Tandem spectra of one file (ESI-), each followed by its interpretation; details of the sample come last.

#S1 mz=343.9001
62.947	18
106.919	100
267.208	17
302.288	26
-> Likely inorganic or metal-containing ion. RT 36 s. Energy setting: 40.

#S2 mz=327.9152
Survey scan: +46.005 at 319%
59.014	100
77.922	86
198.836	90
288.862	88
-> Likely inorganic or metal-containing ion. RT 37 s. Energy setting: 40.

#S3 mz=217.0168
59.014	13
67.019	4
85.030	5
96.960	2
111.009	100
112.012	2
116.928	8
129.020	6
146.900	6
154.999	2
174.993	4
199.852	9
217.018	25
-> Unassigned. RT 66 s. Energy setting: 40.

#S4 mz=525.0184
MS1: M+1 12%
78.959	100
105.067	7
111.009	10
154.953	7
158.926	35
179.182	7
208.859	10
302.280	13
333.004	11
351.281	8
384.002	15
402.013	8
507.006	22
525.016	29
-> No annotation. RT 67 s. Energy setting: 40.

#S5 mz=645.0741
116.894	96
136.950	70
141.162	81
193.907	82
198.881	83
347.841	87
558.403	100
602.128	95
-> Likely inorganic or metal-containing ion. RT 67 s. Energy setting: 40.

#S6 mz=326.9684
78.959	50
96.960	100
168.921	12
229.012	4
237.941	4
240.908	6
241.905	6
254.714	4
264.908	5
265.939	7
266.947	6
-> Likely inorganic or metal-containing ion. The spectrum may be mixed. RT 68 s. Energy setting: 40.

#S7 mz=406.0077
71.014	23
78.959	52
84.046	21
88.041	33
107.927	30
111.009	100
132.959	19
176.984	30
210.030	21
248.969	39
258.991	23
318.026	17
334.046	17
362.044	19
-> Not annotated. RT 69 s. Energy setting: 40.

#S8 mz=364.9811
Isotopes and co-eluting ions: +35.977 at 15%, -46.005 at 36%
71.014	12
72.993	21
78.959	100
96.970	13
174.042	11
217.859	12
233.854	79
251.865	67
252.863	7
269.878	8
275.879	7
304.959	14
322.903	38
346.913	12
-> Likely inorganic or metal-containing ion. RT 69 s. Energy setting: 40.

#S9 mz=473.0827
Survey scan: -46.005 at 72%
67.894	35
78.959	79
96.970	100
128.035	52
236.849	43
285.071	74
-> Likely inorganic or metal-containing ion. RT 69 s. Energy setting: 40.

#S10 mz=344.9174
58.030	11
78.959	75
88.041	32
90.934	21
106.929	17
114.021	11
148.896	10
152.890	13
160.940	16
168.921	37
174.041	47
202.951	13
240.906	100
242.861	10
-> Likely inorganic or metal-containing ion. RT 70 s. Energy setting: 40.

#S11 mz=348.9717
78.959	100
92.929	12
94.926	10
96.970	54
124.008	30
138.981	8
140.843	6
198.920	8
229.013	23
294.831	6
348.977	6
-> Likely inorganic or metal-containing ion. RT 72 s. Energy setting: 40.

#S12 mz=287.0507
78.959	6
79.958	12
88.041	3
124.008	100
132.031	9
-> Tentative formulas, best first: C14H11N2O3S-, score 0.65. Top candidate: [M-H]- of C14H12N2O3S. The spectrum may be mixed. RT 72 s. Energy setting: 40.

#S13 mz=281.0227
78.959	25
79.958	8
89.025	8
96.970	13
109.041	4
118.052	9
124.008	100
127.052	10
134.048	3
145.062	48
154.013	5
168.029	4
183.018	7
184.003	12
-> No confident match or formula. The spectrum may be mixed. RT 76 s. Energy setting: 40.

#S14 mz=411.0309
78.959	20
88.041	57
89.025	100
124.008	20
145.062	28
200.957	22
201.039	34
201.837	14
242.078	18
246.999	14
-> No confident match or formula. The spectrum may be mixed. RT 77 s. Energy setting: 40.

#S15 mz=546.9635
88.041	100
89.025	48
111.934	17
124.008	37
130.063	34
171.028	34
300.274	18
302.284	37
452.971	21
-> No annotation. The spectrum may be mixed. RT 78 s. Energy setting: 40.

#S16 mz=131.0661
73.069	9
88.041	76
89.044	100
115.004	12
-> Ion formula C4H8N3O2-; adduct and structure open. What was isolated is the M+1 isotope of that ion. The spectrum may be mixed. RT 82 s. Energy setting: 40.

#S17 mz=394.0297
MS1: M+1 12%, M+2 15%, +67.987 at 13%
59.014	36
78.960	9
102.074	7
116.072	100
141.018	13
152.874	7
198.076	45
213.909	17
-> Unknown. RT 86 s. Energy setting: 40.

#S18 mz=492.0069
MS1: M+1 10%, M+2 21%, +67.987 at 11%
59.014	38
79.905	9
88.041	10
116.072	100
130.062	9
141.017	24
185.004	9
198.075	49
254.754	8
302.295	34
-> No confident match or formula. RT 86 s. Energy setting: 40.

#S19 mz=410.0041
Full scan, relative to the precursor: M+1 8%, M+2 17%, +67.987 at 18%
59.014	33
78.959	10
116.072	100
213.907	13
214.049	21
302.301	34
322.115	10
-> No annotation. RT 86 s. Energy setting: 40.

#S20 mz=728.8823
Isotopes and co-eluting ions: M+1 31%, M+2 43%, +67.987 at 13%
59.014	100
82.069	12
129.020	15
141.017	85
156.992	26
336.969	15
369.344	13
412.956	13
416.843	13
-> No confident match or formula. RT 86 s. Energy setting: 40.

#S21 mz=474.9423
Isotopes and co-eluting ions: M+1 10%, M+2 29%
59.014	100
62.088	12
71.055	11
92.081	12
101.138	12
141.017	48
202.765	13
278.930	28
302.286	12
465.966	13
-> Probably not a sample metabolite as such: salt cluster ion, C8H16O13PNa2K2-. RT 89 s. Energy setting: 40.

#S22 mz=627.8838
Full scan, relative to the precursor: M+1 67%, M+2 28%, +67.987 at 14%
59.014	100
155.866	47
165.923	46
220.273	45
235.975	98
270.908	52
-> Likely inorganic or metal-containing ion. RT 89 s. Energy setting: 40.

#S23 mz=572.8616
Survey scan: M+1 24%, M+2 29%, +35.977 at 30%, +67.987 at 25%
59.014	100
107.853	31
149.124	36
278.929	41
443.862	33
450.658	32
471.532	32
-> Likely inorganic or metal-containing ion. RT 91 s. Energy setting: 40.

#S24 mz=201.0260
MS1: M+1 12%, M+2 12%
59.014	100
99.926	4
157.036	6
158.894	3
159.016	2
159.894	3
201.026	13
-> Tentative formulas, best first: C5H13O4S2-, score 0.08. RT 108 s. Energy setting: 40.

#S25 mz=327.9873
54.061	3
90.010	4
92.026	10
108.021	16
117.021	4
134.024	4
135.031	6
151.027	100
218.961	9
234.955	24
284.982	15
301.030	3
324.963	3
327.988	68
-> Mass differences fit HNCO to 284.982. RT 115 s. Energy setting: 40.

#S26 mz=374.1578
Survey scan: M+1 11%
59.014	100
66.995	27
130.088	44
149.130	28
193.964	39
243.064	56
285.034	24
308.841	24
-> Unassigned. RT 129 s. Energy setting: 40.

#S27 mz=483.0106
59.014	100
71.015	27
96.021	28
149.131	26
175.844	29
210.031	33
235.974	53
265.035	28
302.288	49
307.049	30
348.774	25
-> No confident match or formula. RT 140 s. Energy setting: 40.

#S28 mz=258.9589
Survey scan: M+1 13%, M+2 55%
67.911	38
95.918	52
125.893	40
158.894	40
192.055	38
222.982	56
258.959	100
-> Likely inorganic or metal-containing ion. RT 141 s. Energy setting: 40.

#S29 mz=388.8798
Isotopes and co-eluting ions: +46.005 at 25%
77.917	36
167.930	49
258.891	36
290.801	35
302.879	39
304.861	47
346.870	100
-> Likely inorganic or metal-containing ion. RT 156 s. Energy setting: 40.

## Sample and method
Source: Mus musculus
MS platform: Thermo Q Exactive HF hybrid Orbitrap
Material: anterior cingulate cortex
Genotype: Shank3b knockout
Run details: sample source: Anterior Cingulate Cortex; treatment: KO; chromatography: Reversed phase; Thermo Hypersil GOLD aQ (100 x 2.1mm,1.9um)
Study: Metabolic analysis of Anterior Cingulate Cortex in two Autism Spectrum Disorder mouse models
